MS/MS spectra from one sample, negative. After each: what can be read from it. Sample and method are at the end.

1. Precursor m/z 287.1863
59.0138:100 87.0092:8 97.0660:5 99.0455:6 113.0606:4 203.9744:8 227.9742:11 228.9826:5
Best ion formula, uncertain: C15H27O5-. This ion alone may not settle the call. Confidence 0.82. The spectrum may be mixed. It comes off at 5.9 min. CE 30.
Assigned peaks: 113.0606: C6H9O2-; 99.0455: C5H7O2-; 97.0660: C6H9O-; 87.0092: C3H3O3-; 59.0138: C2H3O2-

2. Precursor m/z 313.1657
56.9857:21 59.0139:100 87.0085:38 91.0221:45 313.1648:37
Best ion formula, uncertain: C16H25O6-. Confidence 0.66. The spectrum may be mixed. It comes off at 5.9 min. CE 30.
Assigned peaks: 313.1648: C16H25O6- (precursor); 87.0085: C3H3O3-; 59.0139: C2H3O2-

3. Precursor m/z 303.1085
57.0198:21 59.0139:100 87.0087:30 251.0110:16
Best ion formula, uncertain: C13H19O8-. Confidence 0.75. The spectrum may be mixed. It comes off at 5.9 min. CE 30.
Assigned peaks: 87.0087: C3H3O3-; 59.0139: C2H3O2-

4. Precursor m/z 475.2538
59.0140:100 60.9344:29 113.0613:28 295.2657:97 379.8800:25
The ion is C23H39O10-. A better scan would help confirm this. The spectrum may be mixed. It comes off at 5.9 min. CE 30.

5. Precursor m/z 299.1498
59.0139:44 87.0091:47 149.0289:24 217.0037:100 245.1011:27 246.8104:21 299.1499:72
Best ion formula, uncertain: C15H23O6-. A better scan would help confirm this. The spectrum may be mixed. It comes off at 5.9 min. CE 30.

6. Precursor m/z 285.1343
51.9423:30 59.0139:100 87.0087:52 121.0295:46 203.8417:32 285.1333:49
Best ion formula, uncertain: C14H21O6-. Confidence 0.89. The spectrum may be mixed. It comes off at 5.9 min. CE 30.
Assigned peaks: 285.1333: C14H21O6- (precursor); 121.0295: C7H5O2-; 87.0087: C3H3O3-; 59.0139: C2H3O2-

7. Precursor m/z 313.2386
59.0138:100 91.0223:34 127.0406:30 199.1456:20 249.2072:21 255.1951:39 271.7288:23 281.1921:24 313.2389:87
Best ion formula, uncertain: C18H33O4-. A better scan would help confirm this. Confidence 0.86. The spectrum may be mixed. It comes off at 5.9 min. CE 30.
Assigned peaks: 313.2389: C18H33O4- (precursor); 249.2072: C13H29O4- loss of C5H4; 127.0406: C6H7O3-; 59.0138: C2H3O2-

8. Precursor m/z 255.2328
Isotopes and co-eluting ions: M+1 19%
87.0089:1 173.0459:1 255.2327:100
Best ion formula, uncertain: C16H31O2-. A better scan would help confirm this. It comes off at 5.9 min. CE 30.

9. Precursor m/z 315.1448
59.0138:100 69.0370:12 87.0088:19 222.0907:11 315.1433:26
Best ion formula, uncertain: C15H23O7-. Confidence 0.83. The spectrum may be mixed. It comes off at 5.9 min. CE 30.
Assigned peaks: 315.1433: C15H23O7- (precursor); 222.0907: C12H14O4-•; 87.0088: C3H3O3-; 59.0138: C2H3O2-

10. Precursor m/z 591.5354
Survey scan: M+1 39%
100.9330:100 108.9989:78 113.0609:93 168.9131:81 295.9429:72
Best ion formula, uncertain: C38H71O4-. A better scan would help confirm this. Some main peaks are unassigned, so the spectrum may be mixed. It comes off at 5.9 min. CE 30.

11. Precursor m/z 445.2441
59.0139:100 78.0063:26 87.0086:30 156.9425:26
Best ion formula, uncertain: C22H37O9-. A better scan would help confirm this. Confidence 0.89. The spectrum may be mixed. It comes off at 5.9 min. CE 30.
Assigned peaks: 87.0086: C3H3O3-; 59.0139: C2H3O2-

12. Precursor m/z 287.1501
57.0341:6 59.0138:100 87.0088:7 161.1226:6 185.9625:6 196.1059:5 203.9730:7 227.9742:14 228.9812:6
Best ion formula, uncertain: C14H23O6-. Confidence 0.57. The spectrum may be mixed. It comes off at 5.9 min. CE 30.
Assigned peaks: 87.0088: C3H3O3-; 59.0138: C2H3O2-; 57.0341: C3H5O-

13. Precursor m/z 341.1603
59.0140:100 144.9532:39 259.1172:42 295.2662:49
Best ion formula, uncertain: C17H25O7-. The spectrum may be mixed. It comes off at 5.9 min. CE 30.

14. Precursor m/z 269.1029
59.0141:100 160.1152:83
Best ion formula, uncertain: C13H17O6-. This ion alone may not settle the call. Confidence 0.76. The spectrum may be mixed. It comes off at 5.9 min. CE 30.
Assigned peaks: 59.0141: C2H3O2-

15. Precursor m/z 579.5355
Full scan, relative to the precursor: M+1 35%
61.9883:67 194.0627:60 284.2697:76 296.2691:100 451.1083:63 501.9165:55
The ion is C37H71O4-. A better scan would help confirm this. Some main peaks are unassigned, so the spectrum may be mixed. It comes off at 5.9 min. CE 30.

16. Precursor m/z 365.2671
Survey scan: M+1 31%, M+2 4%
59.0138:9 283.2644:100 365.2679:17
Tentative formulas, best first: C20H36F3O2- 0.17. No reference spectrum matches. It comes off at 5.9 min. CE 30.

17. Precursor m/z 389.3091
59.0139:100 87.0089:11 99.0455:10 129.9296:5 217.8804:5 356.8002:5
Tentative formulas, best first: C22H45O3S- 0.38. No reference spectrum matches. The spectrum may be mixed. It comes off at 5.9 min. CE 30.

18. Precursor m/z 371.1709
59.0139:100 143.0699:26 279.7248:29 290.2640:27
Best ion formula, uncertain: C18H27O8-. Confidence 0.88. The spectrum may be mixed. It comes off at 5.9 min. CE 30.
Assigned peaks: 59.0139: C2H3O2-

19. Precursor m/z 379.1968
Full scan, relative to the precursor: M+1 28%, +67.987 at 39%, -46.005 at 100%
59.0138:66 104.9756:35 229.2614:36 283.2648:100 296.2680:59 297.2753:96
Best ion formula, uncertain: C17H31O9-. This ion alone may not settle the call. Some main peaks are unassigned, so the spectrum may be mixed. It comes off at 5.9 min. CE 30.

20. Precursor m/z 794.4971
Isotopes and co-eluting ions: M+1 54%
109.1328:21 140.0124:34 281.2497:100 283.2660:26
Likely formula C43H74NO10P ([M-H]-, ion C43H73NO10P-). It comes off at 5.9 min. CE 30.

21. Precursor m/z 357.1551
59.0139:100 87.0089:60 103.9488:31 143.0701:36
Best ion formula, uncertain: C17H25O8-. Confidence 0.89. The spectrum may be mixed. It comes off at 5.9 min. CE 30.
Assigned peaks: 87.0089: C3H3O3-; 59.0139: C2H3O2-

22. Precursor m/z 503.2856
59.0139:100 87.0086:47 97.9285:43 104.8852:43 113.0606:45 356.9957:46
Best ion formula, uncertain: C25H43O10-. This ion alone may not settle the call. Confidence 0.73. The spectrum may be mixed. It comes off at 5.9 min. CE 30.
Assigned peaks: 113.0606: C6H9O2-; 87.0086: C3H3O3-; 59.0139: C2H3O2-

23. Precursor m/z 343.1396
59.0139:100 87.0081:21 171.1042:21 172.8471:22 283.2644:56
Best ion formula, uncertain: C16H23O8-. Confidence 0.86. The spectrum may be mixed. It comes off at 5.9 min. CE 30.
Assigned peaks: 87.0081: C3H3O3-; 59.0139: C2H3O2-

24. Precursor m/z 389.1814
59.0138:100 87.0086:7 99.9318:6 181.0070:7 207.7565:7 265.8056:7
Best ion formula, uncertain: C18H29O9-. Confidence 0.80. The spectrum may be mixed. It comes off at 5.9 min. CE 30.
Assigned peaks: 87.0086: C3H3O3-; 59.0138: C2H3O2-

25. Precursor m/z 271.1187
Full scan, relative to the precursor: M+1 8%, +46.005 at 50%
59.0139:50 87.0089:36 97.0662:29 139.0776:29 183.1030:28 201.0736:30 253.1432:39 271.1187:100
Best ion formula, uncertain: C13H19O6-. A better scan would help confirm this. Confidence 0.84. It comes off at 5.9 min. CE 30.
Assigned peaks: 271.1187: C13H19O6- (precursor); 183.1030: C10H15O3- loss of C3H4O3; 97.0662: C6H9O-; 87.0089: C3H3O3-; 59.0139: C2H3O2-

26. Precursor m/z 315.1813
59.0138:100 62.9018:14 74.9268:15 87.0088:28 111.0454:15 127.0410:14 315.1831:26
Best ion formula, uncertain: C16H27O6-. Confidence 0.72. The spectrum may be mixed. It comes off at 5.9 min. CE 30.
Assigned peaks: 315.1831: C16H27O6- (precursor); 127.0410: C6H7O3-; 111.0454: C6H7O2-; 87.0088: C3H3O3-; 59.0138: C2H3O2-

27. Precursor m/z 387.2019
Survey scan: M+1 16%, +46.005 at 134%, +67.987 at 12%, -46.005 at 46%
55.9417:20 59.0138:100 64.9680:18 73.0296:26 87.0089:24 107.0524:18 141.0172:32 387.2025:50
Best ion formula, uncertain: C19H31O8-. A better scan would help confirm this. Confidence 0.89. It comes off at 5.9 min. CE 30.
Assigned peaks: 387.2025: C19H31O8- (precursor); 87.0089: C3H3O3-; 73.0296: C3H5O2-; 59.0138: C2H3O2-

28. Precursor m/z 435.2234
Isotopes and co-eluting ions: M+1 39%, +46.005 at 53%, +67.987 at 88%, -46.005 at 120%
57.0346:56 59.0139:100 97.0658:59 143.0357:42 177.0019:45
Best ion formula, uncertain: C20H35O10-. A better scan would help confirm this. Confidence 0.88. It comes off at 5.9 min. CE 30.
Assigned peaks: 143.0357: C6H7O4-; 97.0658: C6H9O-; 59.0139: C2H3O2-; 57.0346: C3H5O-

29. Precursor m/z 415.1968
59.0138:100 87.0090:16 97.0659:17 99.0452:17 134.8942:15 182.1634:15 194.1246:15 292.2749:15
The ion is C20H31O9-. A better scan would help confirm this. Confidence 0.94. The spectrum may be mixed. It comes off at 5.9 min. CE 30.
Assigned peaks: 99.0452: C5H7O2-; 97.0659: C6H9O-; 87.0090: C3H3O3-; 59.0138: C2H3O2-

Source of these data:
Sample origin: Caenorhabditis elegans
Instrument: Thermo Orbitrap ID-X Tribrid
Time: day 1 adult
Genotype: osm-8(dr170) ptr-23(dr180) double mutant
Material: whole worms (day 1 adults)
Medium: NGM plates with OP50, 51 mM NaCl
Method: negative mode lipidomics, C18
Sample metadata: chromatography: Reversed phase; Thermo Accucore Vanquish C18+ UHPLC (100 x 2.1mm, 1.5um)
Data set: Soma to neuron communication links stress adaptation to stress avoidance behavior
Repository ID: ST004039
